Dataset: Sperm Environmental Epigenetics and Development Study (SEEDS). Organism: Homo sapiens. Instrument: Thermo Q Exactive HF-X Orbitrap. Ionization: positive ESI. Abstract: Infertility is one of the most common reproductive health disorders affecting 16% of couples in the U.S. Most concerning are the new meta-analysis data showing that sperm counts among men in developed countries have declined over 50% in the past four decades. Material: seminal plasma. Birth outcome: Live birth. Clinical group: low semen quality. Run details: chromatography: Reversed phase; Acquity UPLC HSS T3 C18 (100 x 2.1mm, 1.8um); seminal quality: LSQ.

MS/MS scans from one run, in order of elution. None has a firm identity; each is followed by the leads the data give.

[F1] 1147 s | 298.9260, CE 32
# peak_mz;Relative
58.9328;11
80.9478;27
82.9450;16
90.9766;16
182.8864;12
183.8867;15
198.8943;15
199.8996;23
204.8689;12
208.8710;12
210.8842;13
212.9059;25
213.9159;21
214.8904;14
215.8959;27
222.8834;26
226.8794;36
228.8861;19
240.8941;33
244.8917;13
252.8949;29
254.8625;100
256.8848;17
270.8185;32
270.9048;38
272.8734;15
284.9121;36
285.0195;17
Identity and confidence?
Likely inorganic or metal-containing ion. Estimated probability 0.80. The spectrum may be mixed.

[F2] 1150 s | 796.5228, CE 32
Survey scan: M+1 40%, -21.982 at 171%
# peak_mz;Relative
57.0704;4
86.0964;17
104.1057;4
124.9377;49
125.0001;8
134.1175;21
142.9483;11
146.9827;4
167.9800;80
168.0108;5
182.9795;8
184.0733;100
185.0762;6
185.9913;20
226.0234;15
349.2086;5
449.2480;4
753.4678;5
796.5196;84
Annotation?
Fragments with one fitting formula: 134.1175 C6H16NO2+, 86.0964 C5H12N+.

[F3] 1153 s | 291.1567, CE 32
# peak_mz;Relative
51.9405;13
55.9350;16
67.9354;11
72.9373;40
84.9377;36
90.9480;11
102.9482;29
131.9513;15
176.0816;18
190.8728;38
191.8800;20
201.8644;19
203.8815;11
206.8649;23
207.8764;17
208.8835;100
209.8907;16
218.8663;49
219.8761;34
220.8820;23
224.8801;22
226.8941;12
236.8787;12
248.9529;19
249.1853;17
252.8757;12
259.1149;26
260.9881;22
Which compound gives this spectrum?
Likely inorganic or metal-containing ion. Estimated probability 0.80. The spectrum may be mixed.

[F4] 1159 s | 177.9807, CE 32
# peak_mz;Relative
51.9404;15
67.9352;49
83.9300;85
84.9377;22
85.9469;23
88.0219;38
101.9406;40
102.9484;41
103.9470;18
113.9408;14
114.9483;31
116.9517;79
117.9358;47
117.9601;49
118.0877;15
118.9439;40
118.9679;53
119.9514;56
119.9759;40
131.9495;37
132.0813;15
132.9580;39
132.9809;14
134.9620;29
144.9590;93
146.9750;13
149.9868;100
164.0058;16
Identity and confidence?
Likely inorganic or metal-containing ion. Estimated probability 0.80. The spectrum may be mixed.

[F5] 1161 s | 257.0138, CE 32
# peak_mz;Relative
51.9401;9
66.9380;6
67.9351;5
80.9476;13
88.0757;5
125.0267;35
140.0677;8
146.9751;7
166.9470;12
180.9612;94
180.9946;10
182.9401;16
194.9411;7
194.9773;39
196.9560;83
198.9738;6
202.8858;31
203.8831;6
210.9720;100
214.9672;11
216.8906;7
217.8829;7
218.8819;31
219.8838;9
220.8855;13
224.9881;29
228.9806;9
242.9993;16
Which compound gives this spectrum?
Likely inorganic or metal-containing ion. Estimated probability 0.80. The spectrum may be mixed.

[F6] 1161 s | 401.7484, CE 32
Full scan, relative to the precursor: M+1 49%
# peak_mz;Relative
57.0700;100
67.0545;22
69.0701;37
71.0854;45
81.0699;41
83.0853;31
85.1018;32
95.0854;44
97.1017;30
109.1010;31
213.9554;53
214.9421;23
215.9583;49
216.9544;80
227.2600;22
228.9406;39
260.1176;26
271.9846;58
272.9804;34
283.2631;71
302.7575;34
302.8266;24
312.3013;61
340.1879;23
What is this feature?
Fragments with one fitting formula: 109.1010 C8H13+, 97.1017 C7H13+, 95.0854 C7H11+, 85.1018 C6H13+, 83.0853 C6H11+, 81.0699 C6H9+, 71.0854 C5H11+, 69.0701 C5H9+, 67.0545 C5H7+, 57.0700 C4H9+.

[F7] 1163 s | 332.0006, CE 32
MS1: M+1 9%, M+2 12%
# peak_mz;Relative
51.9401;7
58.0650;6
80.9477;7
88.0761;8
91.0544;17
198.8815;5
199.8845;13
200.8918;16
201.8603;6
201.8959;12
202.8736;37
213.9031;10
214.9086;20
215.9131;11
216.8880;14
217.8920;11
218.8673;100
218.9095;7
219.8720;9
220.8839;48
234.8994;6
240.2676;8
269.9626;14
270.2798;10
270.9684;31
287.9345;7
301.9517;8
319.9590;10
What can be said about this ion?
Likely inorganic or metal-containing ion. Estimated probability 0.80.

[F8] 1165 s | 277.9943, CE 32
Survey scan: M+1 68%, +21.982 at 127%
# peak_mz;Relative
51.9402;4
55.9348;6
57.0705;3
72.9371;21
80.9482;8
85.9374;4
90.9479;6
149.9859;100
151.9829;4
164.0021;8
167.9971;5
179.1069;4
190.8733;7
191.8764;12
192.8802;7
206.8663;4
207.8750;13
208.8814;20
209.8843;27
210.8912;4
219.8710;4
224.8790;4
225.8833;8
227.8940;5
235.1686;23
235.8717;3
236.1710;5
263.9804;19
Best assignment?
Likely inorganic or metal-containing ion. Estimated probability 0.80.

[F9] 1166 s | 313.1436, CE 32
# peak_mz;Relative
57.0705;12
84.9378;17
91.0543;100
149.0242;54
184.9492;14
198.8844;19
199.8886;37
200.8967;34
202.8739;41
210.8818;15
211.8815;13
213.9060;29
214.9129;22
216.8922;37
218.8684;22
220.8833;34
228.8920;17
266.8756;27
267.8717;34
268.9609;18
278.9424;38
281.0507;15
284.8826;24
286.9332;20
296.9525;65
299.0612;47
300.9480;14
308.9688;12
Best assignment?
Fragments with one fitting formula: 91.0543 C7H7+, 57.0705 C4H9+. Possible markers: 91.0543 (benzyl or tropylium). The spectrum may be mixed.

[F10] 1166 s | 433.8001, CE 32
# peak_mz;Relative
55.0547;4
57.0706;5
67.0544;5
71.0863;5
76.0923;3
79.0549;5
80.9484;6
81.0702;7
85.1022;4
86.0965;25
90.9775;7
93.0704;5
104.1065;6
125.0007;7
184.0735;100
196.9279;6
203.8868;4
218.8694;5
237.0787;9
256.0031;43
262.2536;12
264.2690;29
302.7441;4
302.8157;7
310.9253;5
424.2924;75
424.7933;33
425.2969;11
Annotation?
Fragments with one fitting formula: 93.0704 C7H9+, 86.0965 C5H12N+, 81.0702 C6H9+, 67.0544 C5H7+.

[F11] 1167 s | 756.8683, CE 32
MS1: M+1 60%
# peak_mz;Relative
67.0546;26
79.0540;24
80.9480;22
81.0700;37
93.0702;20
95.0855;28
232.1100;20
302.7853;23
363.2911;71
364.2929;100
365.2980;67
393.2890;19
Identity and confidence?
Fragments with one fitting formula: 95.0855 C7H11+, 93.0702 C7H9+, 81.0700 C6H9+, 79.0540 C6H7+, 67.0546 C5H7+.
